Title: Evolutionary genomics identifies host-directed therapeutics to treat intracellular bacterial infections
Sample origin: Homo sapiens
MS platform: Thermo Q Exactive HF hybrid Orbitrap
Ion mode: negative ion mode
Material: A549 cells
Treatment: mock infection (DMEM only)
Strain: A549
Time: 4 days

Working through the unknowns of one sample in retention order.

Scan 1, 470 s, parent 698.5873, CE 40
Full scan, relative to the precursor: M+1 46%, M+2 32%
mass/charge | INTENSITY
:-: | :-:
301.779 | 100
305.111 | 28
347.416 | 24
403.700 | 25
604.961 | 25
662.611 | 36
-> Tentative composition C42H81ClNO4-. This ion alone may not settle the call. Some main peaks are unassigned, so the spectrum may be mixed.

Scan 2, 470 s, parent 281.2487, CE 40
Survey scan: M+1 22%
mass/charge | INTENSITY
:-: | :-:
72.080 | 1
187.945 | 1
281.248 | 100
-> Tentative composition C18H33O2-. This scan alone may not settle the call.

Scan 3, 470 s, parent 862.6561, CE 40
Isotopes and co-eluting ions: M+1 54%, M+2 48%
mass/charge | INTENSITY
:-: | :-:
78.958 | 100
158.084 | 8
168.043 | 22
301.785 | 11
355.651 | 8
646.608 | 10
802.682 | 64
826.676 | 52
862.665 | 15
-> Precursor loses HCl to 826.676. The ion is C48H93ClNO9-. This ion alone may not settle the call.

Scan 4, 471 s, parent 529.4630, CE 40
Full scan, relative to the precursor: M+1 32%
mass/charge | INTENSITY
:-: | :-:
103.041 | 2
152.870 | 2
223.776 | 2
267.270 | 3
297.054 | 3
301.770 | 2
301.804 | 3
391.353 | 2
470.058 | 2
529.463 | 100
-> Tentative composition C35H61O3-. This scan alone may not settle the call.

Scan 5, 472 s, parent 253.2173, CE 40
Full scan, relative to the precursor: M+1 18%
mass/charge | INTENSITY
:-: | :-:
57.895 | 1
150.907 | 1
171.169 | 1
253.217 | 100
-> Tentative composition C16H29O2-. This scan alone may not settle the call.

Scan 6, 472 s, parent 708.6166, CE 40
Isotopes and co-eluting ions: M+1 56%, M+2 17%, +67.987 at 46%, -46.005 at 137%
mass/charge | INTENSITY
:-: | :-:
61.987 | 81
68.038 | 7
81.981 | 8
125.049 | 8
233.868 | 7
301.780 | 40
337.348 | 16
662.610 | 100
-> Precursor loses CH2O2 to 662.610. The ion is C43H82NO6-.

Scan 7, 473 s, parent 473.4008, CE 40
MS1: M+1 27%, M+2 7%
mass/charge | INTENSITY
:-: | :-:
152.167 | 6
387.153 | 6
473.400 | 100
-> Tentative composition C31H53O3-. This scan alone may not settle the call.

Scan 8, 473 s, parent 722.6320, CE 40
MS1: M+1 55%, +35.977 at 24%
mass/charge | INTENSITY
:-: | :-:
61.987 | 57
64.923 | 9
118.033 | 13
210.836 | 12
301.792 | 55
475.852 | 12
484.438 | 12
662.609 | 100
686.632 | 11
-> Precursor loses C2H4O2 to 662.609. Tentative composition C44H84NO6-.

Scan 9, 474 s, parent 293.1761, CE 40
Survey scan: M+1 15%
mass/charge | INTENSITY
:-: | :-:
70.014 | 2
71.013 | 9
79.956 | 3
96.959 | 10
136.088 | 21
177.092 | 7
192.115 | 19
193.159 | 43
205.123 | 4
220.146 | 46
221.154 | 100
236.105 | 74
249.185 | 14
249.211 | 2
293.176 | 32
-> Precursor loses CO2 to 249.185. Formula candidates: C17H25O4- 0.92. Under C17H25O4-: assigned ions: 221.154 C14H21O2-, 193.159 C13H21O-. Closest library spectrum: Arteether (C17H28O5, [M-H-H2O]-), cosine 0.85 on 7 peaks; too weak to name it.

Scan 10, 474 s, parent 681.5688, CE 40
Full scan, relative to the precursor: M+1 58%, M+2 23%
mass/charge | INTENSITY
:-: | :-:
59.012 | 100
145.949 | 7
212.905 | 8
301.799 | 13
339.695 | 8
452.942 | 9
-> Tentative composition C41H77O7-.

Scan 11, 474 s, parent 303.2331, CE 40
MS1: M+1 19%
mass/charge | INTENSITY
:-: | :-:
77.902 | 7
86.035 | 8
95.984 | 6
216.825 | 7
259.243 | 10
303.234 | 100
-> Precursor loses CO2 to 259.243. Tentative composition C20H31O2-. Possibly formed in the source.

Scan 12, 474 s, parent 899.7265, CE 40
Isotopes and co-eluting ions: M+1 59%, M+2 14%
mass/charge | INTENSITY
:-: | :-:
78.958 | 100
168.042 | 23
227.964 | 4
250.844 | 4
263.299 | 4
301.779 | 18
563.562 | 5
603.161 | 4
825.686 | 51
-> The ion is C51H100N2O8P-.

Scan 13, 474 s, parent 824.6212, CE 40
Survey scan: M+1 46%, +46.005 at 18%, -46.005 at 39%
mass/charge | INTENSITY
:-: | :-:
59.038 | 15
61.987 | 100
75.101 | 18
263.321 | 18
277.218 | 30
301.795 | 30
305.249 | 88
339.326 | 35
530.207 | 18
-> The ion is C47H87NO8P-.

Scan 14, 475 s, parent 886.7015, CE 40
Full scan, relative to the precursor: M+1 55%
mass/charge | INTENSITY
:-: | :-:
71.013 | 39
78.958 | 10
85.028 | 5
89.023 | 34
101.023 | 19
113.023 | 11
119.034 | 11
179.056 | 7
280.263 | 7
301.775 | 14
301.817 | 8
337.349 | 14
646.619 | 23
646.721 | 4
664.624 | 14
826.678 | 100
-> Precursor loses C2H4O2 to 826.678. The ion is C50H96NO11-.

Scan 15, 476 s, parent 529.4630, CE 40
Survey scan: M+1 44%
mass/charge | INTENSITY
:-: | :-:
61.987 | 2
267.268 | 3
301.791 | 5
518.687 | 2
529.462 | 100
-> Tentative composition C35H61O3-. This scan alone may not settle the call.
